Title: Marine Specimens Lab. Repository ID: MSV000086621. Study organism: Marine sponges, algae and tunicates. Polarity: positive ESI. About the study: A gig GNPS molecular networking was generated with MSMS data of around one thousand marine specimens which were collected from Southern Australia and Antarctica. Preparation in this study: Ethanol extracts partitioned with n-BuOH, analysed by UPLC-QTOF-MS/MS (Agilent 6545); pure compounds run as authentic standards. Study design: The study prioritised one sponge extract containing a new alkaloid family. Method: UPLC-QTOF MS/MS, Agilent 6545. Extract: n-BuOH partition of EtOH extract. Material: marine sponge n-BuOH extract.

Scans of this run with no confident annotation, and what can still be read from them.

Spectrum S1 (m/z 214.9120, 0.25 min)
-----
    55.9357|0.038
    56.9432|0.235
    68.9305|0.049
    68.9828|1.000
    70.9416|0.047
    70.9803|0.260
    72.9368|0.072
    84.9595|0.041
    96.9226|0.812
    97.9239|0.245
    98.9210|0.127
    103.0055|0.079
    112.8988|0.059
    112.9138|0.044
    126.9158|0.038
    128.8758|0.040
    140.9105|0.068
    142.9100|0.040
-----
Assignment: Reads as inorganic or metal-containing ion. (p = 0.80)

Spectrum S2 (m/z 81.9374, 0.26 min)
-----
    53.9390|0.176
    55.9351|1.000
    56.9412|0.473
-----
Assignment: Reads as inorganic or metal-containing ion. (p = 0.80)

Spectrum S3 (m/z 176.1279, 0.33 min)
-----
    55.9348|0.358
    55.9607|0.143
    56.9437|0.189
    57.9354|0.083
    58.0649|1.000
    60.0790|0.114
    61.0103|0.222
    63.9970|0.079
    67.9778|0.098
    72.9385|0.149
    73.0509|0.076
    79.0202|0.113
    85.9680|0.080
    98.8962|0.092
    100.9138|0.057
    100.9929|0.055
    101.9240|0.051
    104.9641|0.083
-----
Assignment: Ion C8H18NO3+, likely [M+H]+ of C8H17NO3; structure open. Much of the strong signal is not assigned to this ion.

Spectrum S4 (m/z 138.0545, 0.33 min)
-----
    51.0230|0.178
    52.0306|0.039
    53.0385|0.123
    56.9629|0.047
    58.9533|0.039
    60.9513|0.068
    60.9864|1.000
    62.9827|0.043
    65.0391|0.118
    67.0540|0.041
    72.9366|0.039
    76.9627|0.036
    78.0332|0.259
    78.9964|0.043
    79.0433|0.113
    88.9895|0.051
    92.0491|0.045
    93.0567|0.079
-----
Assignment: Ion formula C7H8NO2+; adduct and structure open. Much of the strong signal is not assigned to this ion.

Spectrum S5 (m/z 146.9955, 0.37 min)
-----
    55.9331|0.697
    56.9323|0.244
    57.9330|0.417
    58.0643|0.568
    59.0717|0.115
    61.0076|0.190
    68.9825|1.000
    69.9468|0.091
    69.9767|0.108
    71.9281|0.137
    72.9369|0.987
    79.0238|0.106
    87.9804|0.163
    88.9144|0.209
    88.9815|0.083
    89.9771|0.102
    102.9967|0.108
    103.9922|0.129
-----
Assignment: Reads as inorganic or metal-containing ion. A better scan would help confirm this. (p = 0.77)

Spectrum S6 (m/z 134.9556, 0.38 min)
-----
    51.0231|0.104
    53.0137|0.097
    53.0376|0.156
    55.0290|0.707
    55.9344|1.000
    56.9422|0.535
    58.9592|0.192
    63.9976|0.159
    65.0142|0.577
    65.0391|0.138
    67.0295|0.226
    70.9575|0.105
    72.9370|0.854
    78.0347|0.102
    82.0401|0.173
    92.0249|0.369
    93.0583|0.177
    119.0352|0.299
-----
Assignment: Reads as iron adduct ion (FeC2H7OS+). (p = 0.93)

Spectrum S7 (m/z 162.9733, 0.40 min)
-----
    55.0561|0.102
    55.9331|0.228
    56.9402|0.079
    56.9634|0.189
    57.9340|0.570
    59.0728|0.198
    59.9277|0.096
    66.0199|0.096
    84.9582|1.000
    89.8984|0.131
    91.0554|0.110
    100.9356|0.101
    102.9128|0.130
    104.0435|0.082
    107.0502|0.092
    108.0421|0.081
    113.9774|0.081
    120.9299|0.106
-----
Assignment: Reads as inorganic or metal-containing ion. A better scan would help confirm this. (p = 0.78)

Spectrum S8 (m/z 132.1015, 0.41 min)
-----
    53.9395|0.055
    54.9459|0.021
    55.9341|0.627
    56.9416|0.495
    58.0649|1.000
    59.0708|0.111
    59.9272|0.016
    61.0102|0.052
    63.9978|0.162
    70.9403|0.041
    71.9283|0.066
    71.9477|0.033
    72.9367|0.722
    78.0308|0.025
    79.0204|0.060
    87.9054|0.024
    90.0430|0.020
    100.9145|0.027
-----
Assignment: Tentative composition C6H14NO2+. A better scan would help confirm this. Much of the strong signal is not assigned to this ion.

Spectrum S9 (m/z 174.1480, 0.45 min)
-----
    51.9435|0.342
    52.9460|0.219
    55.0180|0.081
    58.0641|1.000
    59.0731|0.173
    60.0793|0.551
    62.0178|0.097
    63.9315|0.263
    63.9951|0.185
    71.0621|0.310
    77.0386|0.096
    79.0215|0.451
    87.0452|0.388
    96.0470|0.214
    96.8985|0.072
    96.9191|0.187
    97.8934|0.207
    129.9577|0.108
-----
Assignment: Ion formula C9H20NO2+; adduct and structure open. Much of the strong signal is not assigned to this ion.

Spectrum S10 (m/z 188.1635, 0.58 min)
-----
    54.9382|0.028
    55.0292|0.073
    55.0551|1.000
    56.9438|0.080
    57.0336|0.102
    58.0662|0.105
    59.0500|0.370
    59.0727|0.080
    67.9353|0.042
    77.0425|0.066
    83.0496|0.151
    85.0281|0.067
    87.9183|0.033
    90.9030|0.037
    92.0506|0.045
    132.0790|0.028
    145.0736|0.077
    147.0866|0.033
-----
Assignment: Ion C10H22NO2+, likely [M]+ of C10H22NO2; structure open. A better scan would help confirm this. (p = 0.83).
Fragment ions: 55.0551: C4H7+; 57.0336: C3H5O+; 58.0662: C3H8N+; 59.0500: C3H7O+; 83.0496: C5H7O+; 85.0281: C4H5O2+
Possible structures for C10H22NO2 [M]+ (probability): CCOC(=O)CCCC[N+](C)(C)C (in silico) (0.17); none of these (0.83)

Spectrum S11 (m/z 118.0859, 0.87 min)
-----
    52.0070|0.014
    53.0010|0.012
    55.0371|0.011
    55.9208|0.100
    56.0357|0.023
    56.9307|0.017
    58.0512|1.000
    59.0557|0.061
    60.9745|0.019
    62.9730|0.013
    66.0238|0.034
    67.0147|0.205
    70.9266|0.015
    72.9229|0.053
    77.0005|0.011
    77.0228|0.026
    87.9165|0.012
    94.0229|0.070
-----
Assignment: Ion formula C5H12NO2+; adduct and structure open. Much of the strong signal is not assigned to this ion.

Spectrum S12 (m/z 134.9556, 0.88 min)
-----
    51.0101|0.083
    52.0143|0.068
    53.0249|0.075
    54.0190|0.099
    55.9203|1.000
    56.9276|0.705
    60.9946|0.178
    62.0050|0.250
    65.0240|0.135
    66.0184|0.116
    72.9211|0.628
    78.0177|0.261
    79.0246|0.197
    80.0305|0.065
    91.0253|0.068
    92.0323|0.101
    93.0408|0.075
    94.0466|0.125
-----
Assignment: Reads as iron adduct ion (FeC2H7OS+). A better scan would help confirm this. (p = 0.95)

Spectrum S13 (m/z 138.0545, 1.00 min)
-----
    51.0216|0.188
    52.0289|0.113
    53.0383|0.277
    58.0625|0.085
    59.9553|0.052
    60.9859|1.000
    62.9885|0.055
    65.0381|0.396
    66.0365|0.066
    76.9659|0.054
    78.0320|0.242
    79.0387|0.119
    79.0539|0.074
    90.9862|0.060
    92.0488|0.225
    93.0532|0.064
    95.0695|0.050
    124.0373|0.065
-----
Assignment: Ion formula C7H8NO2+; adduct and structure open. A better scan would help confirm this. Much of the strong signal is not assigned to this ion.

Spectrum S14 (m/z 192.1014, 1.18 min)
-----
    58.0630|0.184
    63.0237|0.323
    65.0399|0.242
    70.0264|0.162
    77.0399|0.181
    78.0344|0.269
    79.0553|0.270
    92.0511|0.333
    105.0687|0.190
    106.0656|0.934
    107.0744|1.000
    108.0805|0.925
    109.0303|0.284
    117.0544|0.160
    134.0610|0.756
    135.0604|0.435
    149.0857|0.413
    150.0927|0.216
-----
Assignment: Ion formula C11H14NO2+; adduct and structure open. (p = 0.99).
Fragment ions: 63.0237: C5H3+; 65.0399: C5H5+; 77.0399: C6H5+; 78.0344: C5H4N+; 79.0553: C6H7+; 105.0687: C8H9+; 106.0656: C7H8N+; 108.0805: C7H10N+; 134.0610: C8H8NO+

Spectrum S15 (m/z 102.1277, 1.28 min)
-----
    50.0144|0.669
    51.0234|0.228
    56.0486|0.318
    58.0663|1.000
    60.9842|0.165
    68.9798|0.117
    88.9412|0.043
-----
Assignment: [M+H]+ of C6H15N, probably Triethylamine, CCN(CC)CC.

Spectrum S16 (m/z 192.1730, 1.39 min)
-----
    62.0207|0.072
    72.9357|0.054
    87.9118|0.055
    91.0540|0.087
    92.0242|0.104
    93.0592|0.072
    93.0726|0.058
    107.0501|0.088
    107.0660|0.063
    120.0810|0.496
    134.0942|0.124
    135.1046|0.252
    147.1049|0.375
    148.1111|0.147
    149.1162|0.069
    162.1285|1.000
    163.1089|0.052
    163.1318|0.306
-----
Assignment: Tentative composition C13H22N+. The call may need more than this one scan. (p = 0.65).
Fragment ions: 91.0540: C7H7+; 120.0810: C8H10N+; 162.1285: C11H16N+

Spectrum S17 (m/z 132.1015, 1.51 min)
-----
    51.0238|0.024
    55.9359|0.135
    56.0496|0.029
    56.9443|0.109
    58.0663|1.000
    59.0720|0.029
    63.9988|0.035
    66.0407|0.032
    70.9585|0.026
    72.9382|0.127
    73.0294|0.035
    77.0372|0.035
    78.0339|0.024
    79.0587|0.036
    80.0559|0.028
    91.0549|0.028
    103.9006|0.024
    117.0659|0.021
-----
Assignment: Ion C6H14NO2+, likely [M+H]+ of C6H13NO2; structure open. Likely class: Carboxylic acids and derivatives. (p = 0.72).
Fragment ions: 58.0663: C3H8N+

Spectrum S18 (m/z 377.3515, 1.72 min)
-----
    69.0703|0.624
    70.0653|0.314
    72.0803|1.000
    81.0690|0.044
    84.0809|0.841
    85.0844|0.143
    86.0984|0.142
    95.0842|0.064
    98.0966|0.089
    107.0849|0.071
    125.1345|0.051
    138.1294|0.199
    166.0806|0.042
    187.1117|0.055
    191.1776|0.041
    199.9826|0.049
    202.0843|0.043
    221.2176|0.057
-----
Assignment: Ion C24H45N2O+, likely [M+H]+ of C24H44N2O; structure open. (p = 0.70).
Fragment ions: 69.0703: C5H9+; 70.0653: C4H8N+; 72.0803: C4H10N+; 81.0690: C6H9+; 84.0809: C5H10N+; 95.0842: C7H11+; 98.0966: C6H12N+; 107.0849: C8H11+; 187.1117: C13H15O+; 191.1776: C14H23+

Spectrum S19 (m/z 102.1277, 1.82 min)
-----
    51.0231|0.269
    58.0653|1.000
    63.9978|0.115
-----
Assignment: Ion C6H16N+, likely [M+H]+ of C6H15N; structure open. Likely class: Organonitrogen compounds. (p = 0.97).
Fragment ions: 58.0653: C3H8N+
Possible structures for C6H15N [M+H]+ (probability): Triethylamine, CCN(CC)CC (0.38); Dipropylamine, CCCNCCC (0.10); 1,3-Dimethylbutylamine, CC(C)CC(C)N (0.09); N,N-dimethylbutylamine, CCCCN(C)C (0.07); none of these (0.36)

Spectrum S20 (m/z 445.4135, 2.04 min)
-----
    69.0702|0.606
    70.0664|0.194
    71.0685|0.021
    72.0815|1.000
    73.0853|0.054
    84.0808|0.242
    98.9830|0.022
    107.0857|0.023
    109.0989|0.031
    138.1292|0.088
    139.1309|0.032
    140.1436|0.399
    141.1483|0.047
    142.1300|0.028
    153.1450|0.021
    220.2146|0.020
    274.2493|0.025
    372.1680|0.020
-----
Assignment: [M+H]+ of C29H52N2O; best candidate, uncertain: CC(C)=CCNCCCCN(CC=C(C)C)CC1C(C)=CCC2C(C)(C)C(O)CCC12C. (p = 0.63).
Fragment ions: 69.0702: C5H9+; 70.0664: C4H8N+; 72.0815: C4H10N+; 84.0808: C5H10N+; 140.1436: C9H18N+
Possible structures for C29H52N2O [M+H]+ (probability): CC(C)=CCNCCCCN(CC=C(C)C)CC1C(C)=CCC2C(C)(C)C(O)CCC12C (0.63); none of these (0.37)

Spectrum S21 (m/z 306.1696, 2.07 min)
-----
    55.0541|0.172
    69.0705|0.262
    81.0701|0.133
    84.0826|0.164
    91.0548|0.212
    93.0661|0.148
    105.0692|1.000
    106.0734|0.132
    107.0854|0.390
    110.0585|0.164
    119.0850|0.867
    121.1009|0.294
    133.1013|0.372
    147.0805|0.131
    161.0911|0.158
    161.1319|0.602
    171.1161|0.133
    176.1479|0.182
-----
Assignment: Tentative composition C17H24NO4+. (p = 0.81).
Fragment ions: 55.0541: C4H7+; 69.0705: C5H9+; 81.0701: C6H9+; 91.0548: C7H7+; 105.0692: C8H9+; 107.0854: C8H11+; 110.0585: C6H8NO+; 119.0850: C9H11+; 121.1009: C9H13+; 133.1013: C10H13+; 147.0805: C10H11O+; 161.1319: C12H17+; 171.1161: C13H15+

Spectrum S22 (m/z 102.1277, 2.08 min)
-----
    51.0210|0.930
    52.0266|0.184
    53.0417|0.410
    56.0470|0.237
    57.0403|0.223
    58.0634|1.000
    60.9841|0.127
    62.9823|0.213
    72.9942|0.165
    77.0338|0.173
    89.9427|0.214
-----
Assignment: Tentative composition C6H16N+. Much of the strong signal is not assigned to this ion.

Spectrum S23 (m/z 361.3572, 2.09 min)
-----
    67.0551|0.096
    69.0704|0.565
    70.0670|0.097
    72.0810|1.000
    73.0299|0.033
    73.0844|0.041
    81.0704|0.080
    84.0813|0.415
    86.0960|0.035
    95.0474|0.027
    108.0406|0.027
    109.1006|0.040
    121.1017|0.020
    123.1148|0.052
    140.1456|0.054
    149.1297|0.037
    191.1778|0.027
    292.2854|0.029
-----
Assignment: Ion C24H45N2+, likely [M+H]+ of C24H44N2; structure open. (p = 0.88).
Fragment ions: 67.0551: C5H7+; 69.0704: C5H9+; 72.0810: C4H10N+; 81.0704: C6H9+; 84.0813: C5H10N+

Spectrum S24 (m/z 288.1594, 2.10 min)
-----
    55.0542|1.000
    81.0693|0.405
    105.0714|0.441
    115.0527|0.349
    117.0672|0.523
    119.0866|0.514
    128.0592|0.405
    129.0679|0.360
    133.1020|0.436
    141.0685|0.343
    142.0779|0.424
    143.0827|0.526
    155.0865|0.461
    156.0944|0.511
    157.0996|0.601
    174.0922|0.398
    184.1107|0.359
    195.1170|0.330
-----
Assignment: Ion C17H22NO3+, likely [M+H]+ of C17H21NO3; structure open. (p = 0.83).
Fragment ions: 55.0542: C4H7+; 81.0693: C6H9+; 115.0527: C9H7+; 119.0866: C9H11+; 133.1020: C10H13+; 141.0685: C11H9+; 155.0865: C12H11+; 157.0996: C12H13+; 174.0922: C11H12NO+; 184.1107: C13H14N+; 195.1170: C15H15+

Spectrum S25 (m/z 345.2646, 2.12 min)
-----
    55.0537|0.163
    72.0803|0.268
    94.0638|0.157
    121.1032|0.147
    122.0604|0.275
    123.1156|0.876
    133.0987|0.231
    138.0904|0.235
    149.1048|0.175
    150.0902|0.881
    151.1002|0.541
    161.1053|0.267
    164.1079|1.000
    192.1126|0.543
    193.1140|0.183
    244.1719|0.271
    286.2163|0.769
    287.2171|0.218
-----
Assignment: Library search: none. Ranked ion formulas (unconfirmed): C20H33N4O+ (69% of fragment height). Top candidate: [M+H]+ of C20H32N4O. Under C20H33N4O+: fragment formulas: 286.2163 C19H28NO+, 192.1126 C10H14N3O+, 164.1079 C10H14NO+, 150.0902 C9H12NO+, 138.0904 C8H12NO+, 123.1156 C9H15+, 122.0604 C7H8NO+, 94.0638 C6H8N+, 72.0803 C4H10N+, 55.0537 C4H7+.
